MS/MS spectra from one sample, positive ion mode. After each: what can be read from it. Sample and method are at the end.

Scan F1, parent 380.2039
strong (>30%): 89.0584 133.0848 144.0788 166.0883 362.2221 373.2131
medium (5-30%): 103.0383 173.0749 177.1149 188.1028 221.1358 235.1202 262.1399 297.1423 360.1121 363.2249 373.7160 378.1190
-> By mass alone: 103.0383 C4H7O3+. RT 3.4 min.

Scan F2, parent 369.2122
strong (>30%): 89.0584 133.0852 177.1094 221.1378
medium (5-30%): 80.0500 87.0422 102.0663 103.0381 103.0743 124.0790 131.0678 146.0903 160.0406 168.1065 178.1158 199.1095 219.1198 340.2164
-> Likely magnesium adduct ion: MgC15H36NO5Cl+. Estimated probability 0.52. RT 3.4 min.

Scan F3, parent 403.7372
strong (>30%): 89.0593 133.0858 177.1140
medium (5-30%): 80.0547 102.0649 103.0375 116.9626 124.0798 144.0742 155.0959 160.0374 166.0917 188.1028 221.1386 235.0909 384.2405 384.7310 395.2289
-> By mass alone: 133.0858 C6H13O3+, 89.0593 C4H9O2+. Commonly read as 133.0858 (polyethylene glycol unit), 89.0593 (polyethylene glycol unit), though other structures fit. RT 3.4 min.

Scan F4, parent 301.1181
strong (>30%): 241.0948 283.1064 [C16H15N2O3+] 301.1186 [C16H17N2O4+ (precursor)]
medium (5-30%): 168.0759 173.1344 184.1136 197.0718 198.0767 213.0982 226.0726 [C13H10N2O2+•] 229.0970 [C13H13N2O2+] 239.0814 [C14H11N2O2+] 240.0917 242.1001 255.1152 283.1706 284.1094 299.1496
-> C16H17N2O4+; most likely C16H16N2O4 as [M+H]+. No structure assigned. Estimated probability 0.84. RT 3.6 min.

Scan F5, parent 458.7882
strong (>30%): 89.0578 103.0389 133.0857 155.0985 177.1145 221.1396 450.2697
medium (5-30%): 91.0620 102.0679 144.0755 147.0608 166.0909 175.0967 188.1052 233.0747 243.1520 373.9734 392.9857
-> By mass alone: 133.0857 C6H13O3+, 103.0389 C4H7O3+. Commonly read as 133.0857 (polyethylene glycol unit), though other structures fit. RT 3.6 min.

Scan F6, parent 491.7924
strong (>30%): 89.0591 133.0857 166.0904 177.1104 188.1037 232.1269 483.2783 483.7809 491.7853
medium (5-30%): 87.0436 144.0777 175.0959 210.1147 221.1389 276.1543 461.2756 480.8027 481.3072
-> By mass alone: 133.0857 C6H13O3+, 89.0591 C4H9O2+, 87.0436 C4H7O2+. Commonly read as 133.0857 (polyethylene glycol unit), 89.0591 (polyethylene glycol unit), though other structures fit. RT 3.6 min.

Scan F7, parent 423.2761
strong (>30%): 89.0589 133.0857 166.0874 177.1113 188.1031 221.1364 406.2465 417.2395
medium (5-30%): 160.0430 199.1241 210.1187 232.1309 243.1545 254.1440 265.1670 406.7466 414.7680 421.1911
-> By mass alone: 133.0857 C6H13O3+. Commonly read as 133.0857 (polyethylene glycol unit), though other structures fit. RT 3.5 min.

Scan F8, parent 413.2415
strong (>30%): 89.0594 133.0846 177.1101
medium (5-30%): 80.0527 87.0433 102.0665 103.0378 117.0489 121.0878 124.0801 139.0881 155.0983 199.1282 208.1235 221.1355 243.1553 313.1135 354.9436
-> Likely magnesium adduct ion: MgC15H39N3O6S+. Estimated probability 0.61. RT 3.5 min.

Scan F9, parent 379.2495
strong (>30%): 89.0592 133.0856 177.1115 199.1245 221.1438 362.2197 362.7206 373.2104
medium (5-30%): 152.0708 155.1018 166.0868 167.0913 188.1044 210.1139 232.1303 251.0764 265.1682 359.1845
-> Best ion formula, uncertain: C22H35O5+. This scan alone may not settle the call. RT 3.4 min.

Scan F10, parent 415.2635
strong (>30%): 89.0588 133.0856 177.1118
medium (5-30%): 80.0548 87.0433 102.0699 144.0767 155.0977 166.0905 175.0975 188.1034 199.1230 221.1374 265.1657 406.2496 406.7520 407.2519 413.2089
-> By mass alone: 144.0767 C5H10N3O2+, 133.0856 C6H13O3+. Commonly read as 133.0856 (polyethylene glycol unit), though other structures fit. RT 3.5 min.

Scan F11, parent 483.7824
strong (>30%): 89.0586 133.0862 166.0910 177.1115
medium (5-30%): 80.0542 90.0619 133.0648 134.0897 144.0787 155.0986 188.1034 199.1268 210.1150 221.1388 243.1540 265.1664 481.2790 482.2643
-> By mass alone: 133.0862 C6H13O3+. Commonly read as 133.0862 (polyethylene glycol unit), though other structures fit. RT 3.6 min.

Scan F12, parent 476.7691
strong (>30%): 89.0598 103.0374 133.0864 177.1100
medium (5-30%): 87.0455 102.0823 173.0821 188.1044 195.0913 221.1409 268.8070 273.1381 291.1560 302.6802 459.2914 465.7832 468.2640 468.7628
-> By mass alone: 173.0821 C9H9N4+, 89.0598 C4H9O2+. Commonly read as 89.0598 (polyethylene glycol unit), though other structures fit. RT 3.6 min.

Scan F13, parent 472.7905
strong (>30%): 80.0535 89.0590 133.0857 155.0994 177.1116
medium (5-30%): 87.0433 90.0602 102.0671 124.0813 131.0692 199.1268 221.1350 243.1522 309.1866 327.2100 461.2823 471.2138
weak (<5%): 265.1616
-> By mass alone: 133.0857 C6H13O3+, 89.0590 C4H9O2+. Commonly read as 133.0857 (polyethylene glycol unit), 89.0590 (polyethylene glycol unit), though other structures fit. RT 3.6 min.

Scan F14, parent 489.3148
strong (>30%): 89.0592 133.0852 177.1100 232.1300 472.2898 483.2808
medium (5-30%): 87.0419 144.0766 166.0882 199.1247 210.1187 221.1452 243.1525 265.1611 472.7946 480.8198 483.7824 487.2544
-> By mass alone: 144.0766 C5H10N3O2+, 133.0852 C6H13O3+, 89.0592 C4H9O2+. Commonly read as 133.0852 (polyethylene glycol unit), 89.0592 (polyethylene glycol unit), though other structures fit. RT 3.6 min.

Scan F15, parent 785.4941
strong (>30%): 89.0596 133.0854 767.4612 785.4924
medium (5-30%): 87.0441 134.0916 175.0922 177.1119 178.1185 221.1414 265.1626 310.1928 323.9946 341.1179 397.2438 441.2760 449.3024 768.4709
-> By mass alone: 133.0854 C6H13O3+, 89.0596 C4H9O2+, 87.0441 C4H7O2+. Commonly read as 133.0854 (polyethylene glycol unit), 89.0596 (polyethylene glycol unit), though other structures fit. RT 3.4 min.

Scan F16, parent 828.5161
strong (>30%): 89.0590 [C4H9O2+ (*CCOCCO)] 828.5142 [C36H78NO19+ (precursor)]
medium (5-30%): 87.0448 [C4H7O2+] 133.0859 [C6H13O3+ (*CCOCCOCCO)] 177.1110 [C8H17O4+ (*CCOCCOCCOCCO)] 811.4940 812.4938
weak (<5%): 141.0650 142.9344 221.1333 323.1381 425.1083 485.3114 562.3254 681.1810 793.0918 813.5059 825.4014
-> [M+NH4]+ of C36H74O19, probably OCCOCCOCCOCCOCCOCCOCCOCCOCCOCCOCCOCCOCCOCCOCCOCCOCCOCCO. Estimated probability 0.70. RT 3.5 min.
Chance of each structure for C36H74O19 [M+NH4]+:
  OCCOCCOCCOCCOCCOCCOCCOCCOCCOCCOCCOCCOCCOCCOCCOCCOCCOCCO, p=70%
  other, p=30%

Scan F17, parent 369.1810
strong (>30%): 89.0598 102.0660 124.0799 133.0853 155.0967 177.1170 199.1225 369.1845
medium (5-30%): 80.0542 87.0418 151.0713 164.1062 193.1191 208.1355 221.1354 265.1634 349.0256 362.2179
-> By mass alone: 164.1062 C10H14NO+, 133.0853 C6H13O3+, 102.0660 C3H8N3O+, 89.0598 C4H9O2+. Commonly read as 133.0853 (polyethylene glycol unit), 89.0598 (polyethylene glycol unit), though other structures fit. RT 3.4 min.

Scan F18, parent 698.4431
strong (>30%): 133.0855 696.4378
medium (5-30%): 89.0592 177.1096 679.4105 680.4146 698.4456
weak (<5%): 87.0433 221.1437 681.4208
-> By mass alone: 133.0855 C6H13O3+, 89.0592 C4H9O2+. Commonly read as 133.0855 (polyethylene glycol unit), 89.0592 (polyethylene glycol unit), though other structures fit. RT 3.3 min.

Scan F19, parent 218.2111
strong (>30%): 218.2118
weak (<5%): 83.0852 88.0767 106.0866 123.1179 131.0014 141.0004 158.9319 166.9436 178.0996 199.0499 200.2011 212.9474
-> Ion formula C12H28NO2+; adduct and structure open. RT 3.6 min.

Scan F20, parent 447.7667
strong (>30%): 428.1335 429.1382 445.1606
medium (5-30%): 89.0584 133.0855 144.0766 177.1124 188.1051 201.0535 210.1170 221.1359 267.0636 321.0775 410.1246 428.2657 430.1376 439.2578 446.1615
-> By mass alone: 144.0766 C5H10N3O2+, 133.0855 C6H13O3+. Commonly read as 133.0855 (polyethylene glycol unit), though other structures fit. RT 3.5 min.

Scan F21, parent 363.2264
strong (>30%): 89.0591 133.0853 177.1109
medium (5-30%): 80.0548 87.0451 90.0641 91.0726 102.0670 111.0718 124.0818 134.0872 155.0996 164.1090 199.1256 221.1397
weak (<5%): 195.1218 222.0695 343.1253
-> By mass alone: 133.0853 C6H13O3+, 89.0591 C4H9O2+. Commonly read as 133.0853 (polyethylene glycol unit), 89.0591 (polyethylene glycol unit), though other structures fit. RT 3.4 min.

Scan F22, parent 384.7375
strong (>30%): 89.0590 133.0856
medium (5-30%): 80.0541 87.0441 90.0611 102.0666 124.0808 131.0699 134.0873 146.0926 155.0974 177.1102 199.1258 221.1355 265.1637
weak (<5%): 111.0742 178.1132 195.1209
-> By mass alone: 133.0856 C6H13O3+, 131.0699 C6H11O3+, 87.0441 C4H7O2+. Commonly read as 133.0856 (polyethylene glycol unit), though other structures fit. RT 3.4 min.

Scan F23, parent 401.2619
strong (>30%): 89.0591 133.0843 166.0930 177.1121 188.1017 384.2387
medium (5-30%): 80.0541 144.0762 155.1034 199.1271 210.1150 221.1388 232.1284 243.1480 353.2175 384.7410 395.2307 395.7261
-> By mass alone: 144.0762 C5H10N3O2+, 89.0591 C4H9O2+. Commonly read as 89.0591 (polyethylene glycol unit), though other structures fit. RT 3.4 min.

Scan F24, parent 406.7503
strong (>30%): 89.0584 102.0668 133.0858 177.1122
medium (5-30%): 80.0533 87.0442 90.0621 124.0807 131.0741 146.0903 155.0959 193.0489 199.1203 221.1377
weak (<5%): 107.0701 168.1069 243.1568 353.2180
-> By mass alone: 133.0858 C6H13O3+, 87.0442 C4H7O2+. Commonly read as 133.0858 (polyethylene glycol unit), though other structures fit. RT 3.5 min.

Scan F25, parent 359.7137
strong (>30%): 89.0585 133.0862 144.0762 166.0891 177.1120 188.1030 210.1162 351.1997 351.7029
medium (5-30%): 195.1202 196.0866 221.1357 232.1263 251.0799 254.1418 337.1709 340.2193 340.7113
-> By mass alone: 144.0762 C5H10N3O2+, 133.0862 C6H13O3+. Commonly read as 133.0862 (polyethylene glycol unit), though other structures fit. RT 3.3 min.

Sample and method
Species: Homo sapiens
MS platform: maXis
Study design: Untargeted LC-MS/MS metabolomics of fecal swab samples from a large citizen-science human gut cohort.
Clinical group: unhealthy (not otherwise specified)
Material: feces
Extract: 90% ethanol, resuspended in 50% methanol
Dataset: AmericanGut3K dataset
Repository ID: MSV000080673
